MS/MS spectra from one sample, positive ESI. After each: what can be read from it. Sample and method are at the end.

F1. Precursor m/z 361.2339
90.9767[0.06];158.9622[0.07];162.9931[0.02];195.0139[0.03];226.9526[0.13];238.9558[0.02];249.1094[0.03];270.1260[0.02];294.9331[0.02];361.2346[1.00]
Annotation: Best ion formula, uncertain: C20H34NaO4+. A better scan would help confirm this. Eluted at 14.5 min.

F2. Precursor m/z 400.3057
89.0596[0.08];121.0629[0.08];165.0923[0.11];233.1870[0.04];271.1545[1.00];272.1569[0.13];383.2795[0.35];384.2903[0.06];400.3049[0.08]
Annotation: Tentatively Triton X-45(n=4), CC(C)(C)CC(C)(C)c1ccc(OCCOCCOCCOCCO)cc1 (C22H38O5, [M+NH4]+). Likely class: Benzene and substituted derivatives. (p = 0.66). Eluted at 14.0 min.
Ranked candidates for C22H38O5 [M+NH4]+: Triton X-45(n=4), CC(C)(C)CC(C)(C)c1ccc(OCCOCCOCCOCCO)cc1 (0.66); CCCCCC(C)(C)c1ccc(OCCOCCOCCOCCO)cc1 (0.03); other (0.31)
Fragment ions: m/z 121.0629 C8H9O+; m/z 271.1545 C14H23O5+; m/z 383.2795 C22H39O5+ (loss of NH3); m/z 400.3049 C22H42NO5+ precursor

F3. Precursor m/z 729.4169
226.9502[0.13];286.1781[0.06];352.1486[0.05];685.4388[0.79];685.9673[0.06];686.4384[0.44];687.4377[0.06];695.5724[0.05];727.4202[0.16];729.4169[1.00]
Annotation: Best ion formula, uncertain: C39H62NaO11+. A better scan would help confirm this. Some main peaks are unassigned, so the spectrum may be mixed. Eluted at 14.6 min.

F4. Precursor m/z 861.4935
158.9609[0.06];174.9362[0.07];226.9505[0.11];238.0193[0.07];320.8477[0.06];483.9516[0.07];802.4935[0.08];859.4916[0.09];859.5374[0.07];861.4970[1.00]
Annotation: Best ion formula, uncertain: C42H78KO15+. This ion alone may not settle the call. Eluted at 14.5 min.

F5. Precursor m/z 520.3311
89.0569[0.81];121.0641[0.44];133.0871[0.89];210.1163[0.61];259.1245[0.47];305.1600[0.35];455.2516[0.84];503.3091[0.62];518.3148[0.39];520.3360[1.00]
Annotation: Best ion formula, uncertain: C22H50NO12+. Some main peaks are unassigned, so the spectrum may be mixed. Eluted at 14.0 min.

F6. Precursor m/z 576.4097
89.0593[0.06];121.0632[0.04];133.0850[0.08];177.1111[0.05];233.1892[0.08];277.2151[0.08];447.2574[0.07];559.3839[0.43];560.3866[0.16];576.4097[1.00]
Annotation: Likely Anapoe-X-114, CC(C)(C)CC(C)(C)c1ccc(OCCOCCOCCOCCOCCOCCOCCOCCO)cc1 (C30H54O9, [M+NH4]+). Likely class: Benzene and substituted derivatives. (p = 0.75). Eluted at 14.2 min.
Ranked candidates for C30H54O9 [M+NH4]+: Anapoe-X-114, CC(C)(C)CC(C)(C)c1ccc(OCCOCCOCCOCCOCCOCCOCCOCCO)cc1 (0.75); CCCCCCCCc1ccc(OCCOCCOCCOCCOCCOCCOCCOCCO)cc1 (0.04); other (0.21)
Fragment ions: m/z 89.0593 C4H9O2+ (*CCOCCO); m/z 121.0632 C8H9O+; m/z 133.0850 C6H13O3+ (*CCOCCOCCO); m/z 177.1111 C8H17O4+ (*CCOCCOCCOCCO); m/z 233.1892 C16H25O+ (*CCOc1ccc(C(C)(C)CC(C)(C)C)cc1); m/z 277.2151 C18H29O2+ (*CCOCCOc1ccc(C(C)(C)CC(C)(C)C)cc1); m/z 447.2574 C22H39O9+ (*c1ccc(OCCOCCOCCOCCOCCOCCOCCOCCO)cc1); m/z 559.3839 C30H55O9+ (loss of NH3); m/z 576.4097 C30H58NO9+ precursor

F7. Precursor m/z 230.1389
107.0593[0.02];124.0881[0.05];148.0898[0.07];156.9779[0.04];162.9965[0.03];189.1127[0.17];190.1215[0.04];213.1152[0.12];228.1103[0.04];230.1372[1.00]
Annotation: The ion is C12H16N5+. A better scan would help confirm this. Eluted at 14.6 min.

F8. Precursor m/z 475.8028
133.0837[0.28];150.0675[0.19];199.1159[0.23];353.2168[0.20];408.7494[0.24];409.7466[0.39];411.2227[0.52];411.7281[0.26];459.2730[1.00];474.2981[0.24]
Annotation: No confident formula. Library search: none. Eluted at 14.3 min.

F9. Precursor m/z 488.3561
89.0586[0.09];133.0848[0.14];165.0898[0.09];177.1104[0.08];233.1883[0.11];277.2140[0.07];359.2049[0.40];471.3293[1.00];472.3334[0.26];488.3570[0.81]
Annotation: Likely CC(C)(C)CC(C)(C)c1ccc(OCCOCCOCCOCCOCCOCCO)cc1 (C26H46O7, [M+NH4]+). Likely class: Benzene and substituted derivatives. (p = 0.76). Eluted at 14.4 min.
Ranked candidates for C26H46O7 [M+NH4]+: CC(C)(C)CC(C)(C)c1ccc(OCCOCCOCCOCCOCCOCCO)cc1 (0.76); other (0.24)
Fragment ions: m/z 165.0898 C10H13O2+; m/z 233.1883 C16H25O+ (*CCOc1ccc(C(C)(C)CC(C)(C)C)cc1); m/z 359.2049 C18H31O7+ (*c1ccc(OCCOCCOCCOCCOCCOCCO)cc1); m/z 471.3293 C26H47O7+ (loss of NH3); m/z 488.3570 C26H50NO7+ precursor

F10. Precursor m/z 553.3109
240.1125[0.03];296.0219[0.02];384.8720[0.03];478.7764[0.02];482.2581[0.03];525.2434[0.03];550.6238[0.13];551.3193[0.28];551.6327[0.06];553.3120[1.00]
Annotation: The ion is C28H50KO8+. This ion alone may not settle the call. Eluted at 14.3 min.

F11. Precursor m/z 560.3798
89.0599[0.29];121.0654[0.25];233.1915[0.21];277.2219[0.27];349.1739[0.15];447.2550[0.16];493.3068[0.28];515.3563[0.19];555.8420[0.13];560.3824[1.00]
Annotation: Best ion formula, uncertain: C29H54NO9+. This spectrum alone may not be enough to confirm it. Eluted at 14.1 min.

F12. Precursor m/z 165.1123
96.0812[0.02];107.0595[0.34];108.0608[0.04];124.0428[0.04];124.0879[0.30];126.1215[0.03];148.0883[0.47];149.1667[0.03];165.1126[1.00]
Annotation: The ion is C8H13N4+. A better scan would help confirm this. (p = 0.98). Eluted at 14.6 min.
Fragment ions: m/z 96.0812 C6H10N+ (loss of C2H3N3); m/z 107.0595 C6H7N2+ (loss of C2H6N2); m/z 124.0879 C6H10N3+ (loss of C2H3N); m/z 165.1126 C8H13N4+ precursor

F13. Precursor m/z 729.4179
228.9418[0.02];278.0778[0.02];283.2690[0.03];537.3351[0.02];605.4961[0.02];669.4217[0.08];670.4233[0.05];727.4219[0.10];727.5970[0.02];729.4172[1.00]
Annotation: The ion is C36H66KO12+. This ion alone may not settle the call. Eluted at 14.1 min.

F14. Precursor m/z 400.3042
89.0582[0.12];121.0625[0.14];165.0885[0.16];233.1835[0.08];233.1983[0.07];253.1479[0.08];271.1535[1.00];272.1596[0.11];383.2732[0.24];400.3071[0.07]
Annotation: The ion is C22H42NO5+. A better scan would help confirm this. (p = 0.95). Eluted at 14.6 min.
Fragment ions: m/z 271.1535 C14H23O5+

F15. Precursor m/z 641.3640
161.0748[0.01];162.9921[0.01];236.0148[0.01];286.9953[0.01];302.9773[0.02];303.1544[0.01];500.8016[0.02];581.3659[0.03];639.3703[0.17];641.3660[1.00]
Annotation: The ion is C32H58KO10+. This ion alone may not settle the call. Eluted at 14.3 min.

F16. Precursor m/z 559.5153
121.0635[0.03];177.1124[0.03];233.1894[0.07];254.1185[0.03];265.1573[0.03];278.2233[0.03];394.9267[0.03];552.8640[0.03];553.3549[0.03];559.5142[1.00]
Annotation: Best ion formula, uncertain: C34H68N2NaO2+. This ion alone may not settle the call. Eluted at 14.3 min.

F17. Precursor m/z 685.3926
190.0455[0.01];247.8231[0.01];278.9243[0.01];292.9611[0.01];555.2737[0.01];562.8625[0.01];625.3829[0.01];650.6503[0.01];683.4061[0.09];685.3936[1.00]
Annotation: The ion is C34H62KO11+. This ion alone may not settle the call. Eluted at 14.1 min.

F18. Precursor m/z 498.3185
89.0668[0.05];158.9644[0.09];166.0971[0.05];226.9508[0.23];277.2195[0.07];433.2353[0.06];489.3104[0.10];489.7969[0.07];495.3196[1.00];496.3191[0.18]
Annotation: Best ion formula, uncertain: C23H49NO8P+. This spectrum alone may not be enough to confirm it. Some main peaks are unassigned, so the spectrum may be mixed. Eluted at 14.5 min.

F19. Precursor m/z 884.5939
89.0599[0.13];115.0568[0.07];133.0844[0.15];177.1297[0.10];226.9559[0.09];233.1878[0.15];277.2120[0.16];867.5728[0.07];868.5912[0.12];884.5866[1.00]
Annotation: Fragments with one fitting formula: 89.0599 C4H9O2+. Commonly read as 89.0599 (polyethylene glycol unit), though other structures fit. No confident formula. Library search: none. Eluted at 14.6 min.

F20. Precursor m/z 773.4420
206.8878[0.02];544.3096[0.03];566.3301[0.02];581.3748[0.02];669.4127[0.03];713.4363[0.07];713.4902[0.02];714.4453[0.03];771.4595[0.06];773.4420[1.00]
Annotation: Best ion formula, uncertain: C41H66NaO12+. A better scan would help confirm this. Eluted at 14.4 min.

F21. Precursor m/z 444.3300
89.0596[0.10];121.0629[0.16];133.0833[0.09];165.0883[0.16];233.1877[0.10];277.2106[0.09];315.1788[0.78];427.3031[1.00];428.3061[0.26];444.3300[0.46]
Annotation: Likely CC(C)(C)CC(C)(C)c1ccc(OCCOCCOCCOCCOCCO)cc1 (C24H42O6, [M+NH4]+). Likely class: Benzene and substituted derivatives. (p = 0.75). Eluted at 14.3 min.
Ranked candidates for C24H42O6 [M+NH4]+: CC(C)(C)CC(C)(C)c1ccc(OCCOCCOCCOCCOCCO)cc1 (0.75); CCCCCC(C)(C)c1ccc(OCCOCCOCCOCCOCCO)cc1 (0.05); other (0.20)
Fragment ions: m/z 121.0629 C8H9O+; m/z 233.1877 C16H25O+ (*CCOc1ccc(C(C)(C)CC(C)(C)C)cc1); m/z 315.1788 C16H27O6+ (*c1ccc(OCCOCCOCCOCCOCCO)cc1); m/z 427.3031 C24H43O6+ (loss of NH3); m/z 444.3300 C24H46NO6+ precursor

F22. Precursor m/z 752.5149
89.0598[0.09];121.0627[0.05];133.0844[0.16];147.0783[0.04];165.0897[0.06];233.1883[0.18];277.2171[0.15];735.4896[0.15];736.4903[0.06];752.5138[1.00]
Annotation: Tentatively CC(C)(C)CC(C)(C)c1ccc(OCCOCCOCCOCCOCCOCCOCCOCCOCCOCCOCCOCCO)cc1 or a related isomer (C38H70O13, [M+NH4]+). (p = 0.52). Eluted at 14.2 min.
Ranked candidates for C38H70O13 [M+NH4]+: CC(C)(C)CC(C)(C)c1ccc(OCCOCCOCCOCCOCCOCCOCCOCCOCCOCCOCCOCCO)cc1 (0.47); CCCCCCCCc1ccc(OCCOCCOCCOCCOCCOCCOCCOCCOCCOCCOCCOCCO)cc1 (0.12); other (0.41)
Fragment ions: m/z 89.0598 C4H9O2+; m/z 133.0844 C6H13O3+; m/z 165.0897 C10H13O2+; m/z 233.1883 C16H25O+; m/z 277.2171 C18H29O2+; m/z 735.4896 C38H71O13+ (loss of NH3); m/z 752.5138 C38H74NO13+ precursor

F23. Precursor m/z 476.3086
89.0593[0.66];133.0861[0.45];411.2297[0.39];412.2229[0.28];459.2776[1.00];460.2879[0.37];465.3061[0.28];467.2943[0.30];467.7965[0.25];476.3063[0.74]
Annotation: Best ion formula, uncertain: C20H46NO11+. A better scan would help confirm this. Eluted at 14.0 min.

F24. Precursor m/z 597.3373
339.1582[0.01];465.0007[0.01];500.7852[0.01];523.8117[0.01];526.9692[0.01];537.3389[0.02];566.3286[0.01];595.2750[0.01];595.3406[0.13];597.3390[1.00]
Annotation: The ion is C30H54KO9+. This ion alone may not settle the call. Eluted at 14.4 min.

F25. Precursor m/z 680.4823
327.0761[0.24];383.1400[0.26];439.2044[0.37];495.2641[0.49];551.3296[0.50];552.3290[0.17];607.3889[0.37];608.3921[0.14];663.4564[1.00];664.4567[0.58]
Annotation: Likely Tris(2,4-di-tert-butylphenyl)phosphate, CC(C)(C)c1ccc(OP(=O)(Oc2ccc(C(C)(C)C)cc2C(C)(C)C)Oc2ccc(C(C)(C)C)cc2C(C)(C)C)c(C(C)(C)C)c1 (C42H63O4P, [M+NH4]+). Likely class: Organic phosphoric acids and derivatives. (p = 0.82). Eluted at 14.5 min.
Ranked candidates for C42H63O4P [M+NH4]+: Tris(2,4-di-tert-butylphenyl)phosphate, CC(C)(C)c1ccc(OP(=O)(Oc2ccc(C(C)(C)C)cc2C(C)(C)C)Oc2ccc(C(C)(C)C)cc2C(C)(C)C)c(C(C)(C)C)c1 (0.82); other (0.18)
Fragment ions: m/z 383.1400 C22H24O4P+; m/z 439.2044 C26H32O4P+; m/z 495.2641 C30H40O4P+; m/z 551.3296 C34H48O4P+; m/z 607.3889 C38H56O4P+ (loss of C4H11N); m/z 663.4564 C42H64O4P+ (loss of NH3)

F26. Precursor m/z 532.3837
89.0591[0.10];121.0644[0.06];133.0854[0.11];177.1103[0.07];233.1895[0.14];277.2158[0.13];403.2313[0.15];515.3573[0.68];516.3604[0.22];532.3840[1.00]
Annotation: Likely CC(C)(C)CC(C)(C)c1ccc(OCCOCCOCCOCCOCCOCCOCCO)cc1 (C28H50O8, [M+NH4]+). Likely class: Benzene and substituted derivatives. (p = 0.76). Eluted at 14.2 min.
Ranked candidates for C28H50O8 [M+NH4]+: CC(C)(C)CC(C)(C)c1ccc(OCCOCCOCCOCCOCCOCCOCCO)cc1 (0.76); CCCCCC(C)(C)c1ccc(OCCOCCOCCOCCOCCOCCOCCO)cc1 (0.04); other (0.20)
Fragment ions: m/z 121.0644 C8H9O+; m/z 233.1895 C16H25O+ (*CCOc1ccc(C(C)(C)CC(C)(C)C)cc1); m/z 277.2158 C18H29O2+ (*CCOCCOc1ccc(C(C)(C)CC(C)(C)C)cc1); m/z 403.2313 C20H35O8+ (*c1ccc(OCCOCCOCCOCCOCCOCCOCCO)cc1); m/z 515.3573 C28H51O8+ (loss of NH3); m/z 532.3840 C28H54NO8+ precursor

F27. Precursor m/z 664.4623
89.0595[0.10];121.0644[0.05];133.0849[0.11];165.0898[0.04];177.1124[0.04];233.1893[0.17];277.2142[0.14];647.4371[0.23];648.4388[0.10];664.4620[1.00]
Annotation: Tentatively Oxtoxynol-10, CC(C)(C)CC(C)(C)c1ccc(OCCOCCOCCOCCOCCOCCOCCOCCOCCOCCO)cc1 (C34H62O11, [M+NH4]+). Likely class: Benzene and substituted derivatives. (p = 0.60). Eluted at 14.2 min.
Ranked candidates for C34H62O11 [M+NH4]+: Oxtoxynol-10, CC(C)(C)CC(C)(C)c1ccc(OCCOCCOCCOCCOCCOCCOCCOCCOCCOCCO)cc1 (0.60); CCCCCCCCc1ccc(OCCOCCOCCOCCOCCOCCOCCOCCOCCOCCO)cc1 (0.10); CCCCCC(C)(C)c1ccc(OCCOCCOCCOCCOCCOCCOCCOCCOCCOCCO)cc1 (0.04); other (0.26)
Fragment ions: m/z 89.0595 C4H9O2+; m/z 121.0644 C8H9O+; m/z 133.0849 C6H13O3+; m/z 165.0898 C10H13O2+; m/z 177.1124 C8H17O4+; m/z 233.1893 C16H25O+; m/z 277.2142 C18H29O2+; m/z 647.4371 C34H63O11+ (loss of NH3); m/z 664.4620 C34H66NO11+ precursor

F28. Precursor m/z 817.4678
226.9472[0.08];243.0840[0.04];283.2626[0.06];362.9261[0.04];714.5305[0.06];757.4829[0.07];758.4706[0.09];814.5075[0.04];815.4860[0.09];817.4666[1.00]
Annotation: Best ion formula, uncertain: C40H74KO14+. This ion alone may not settle the call. Eluted at 14.4 min.

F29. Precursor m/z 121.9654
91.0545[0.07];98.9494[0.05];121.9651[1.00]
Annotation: Likely inorganic or metal-containing ion. A better scan would help confirm this. (p = 0.76). Eluted at 14.5 min.

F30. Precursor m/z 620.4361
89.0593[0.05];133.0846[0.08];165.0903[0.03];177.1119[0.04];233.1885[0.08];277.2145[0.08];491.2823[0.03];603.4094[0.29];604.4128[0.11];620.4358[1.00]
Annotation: Tentatively Igepal CA, CC(C)(C)CC(C)(C)c1ccc(OCCOCCOCCOCCOCCOCCOCCOCCOCCO)cc1 (C32H58O10, [M+NH4]+). Likely class: Benzene and substituted derivatives. (p = 0.60). Eluted at 14.2 min.
Ranked candidates for C32H58O10 [M+NH4]+: Igepal CA, CC(C)(C)CC(C)(C)c1ccc(OCCOCCOCCOCCOCCOCCOCCOCCOCCO)cc1 (0.60); CCCCCCCCc1ccc(OCCOCCOCCOCCOCCOCCOCCOCCOCCO)cc1 (0.13); other (0.27)
Fragment ions: m/z 89.0593 C4H9O2+; m/z 133.0846 C6H13O3+; m/z 165.0903 C10H13O2+; m/z 177.1119 C8H17O4+; m/z 233.1885 C16H25O+; m/z 277.2145 C18H29O2+; m/z 491.2823 C24H43O10+; m/z 603.4094 C32H59O10+ (loss of NH3); m/z 620.4358 C32H62NO10+ precursor

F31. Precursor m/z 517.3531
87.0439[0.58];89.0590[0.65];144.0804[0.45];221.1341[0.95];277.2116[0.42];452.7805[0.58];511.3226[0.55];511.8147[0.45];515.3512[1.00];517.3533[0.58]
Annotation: Best ion formula, uncertain: C28H51O8+. What was isolated is the M+2 isotope of that ion. Eluted at 14.5 min.

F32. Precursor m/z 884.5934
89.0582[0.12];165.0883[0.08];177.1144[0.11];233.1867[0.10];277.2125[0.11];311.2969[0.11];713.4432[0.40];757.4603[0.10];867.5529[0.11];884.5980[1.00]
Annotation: Fragments with one fitting formula: 89.0582 C4H9O2+. Commonly read as 89.0582 (polyethylene glycol unit), though other structures fit. No confident formula. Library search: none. Eluted at 14.1 min.

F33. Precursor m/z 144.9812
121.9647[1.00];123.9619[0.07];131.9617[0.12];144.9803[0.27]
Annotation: Likely inorganic or metal-containing ion. (p = 0.80). Eluted at 14.1 min.

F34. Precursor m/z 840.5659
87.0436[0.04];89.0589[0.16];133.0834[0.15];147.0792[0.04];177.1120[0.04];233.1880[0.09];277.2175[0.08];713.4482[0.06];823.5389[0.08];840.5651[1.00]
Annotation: Best ion formula, uncertain: C42H82NO15+. (p = 0.57). Eluted at 14.4 min.
Ranked candidates for C42H78O15 [M+NH4]+: CCCCCCCCc1ccc(OCCOCCOCCOCCOCCOCCOCCOCCOCCOCCOCCOCCOCCOCCO)cc1 (0.09); Triton X-100.14, CC(C)(C)CC(C)(C)c1ccc(OCCOCCOCCOCCOCCOCCOCCOCCOCCOCCOCCOCCOCCOCCO)cc1 (0.06); other (0.85)
Fragment ions: m/z 87.0436 C4H7O2+; m/z 89.0589 C4H9O2+; m/z 147.0792 C10H11O+; m/z 177.1120 C8H17O4+; m/z 233.1880 C16H25O+; m/z 277.2175 C18H29O2+; m/z 823.5389 C42H79O15+ (loss of NH3); m/z 840.5651 C42H82NO15+ precursor

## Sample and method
Organism or sample type: Citrus sinensis
Mass spectrometer: maXis 4G
Sample metadata: material: leaf; extract: ethanol (100%)
Dataset: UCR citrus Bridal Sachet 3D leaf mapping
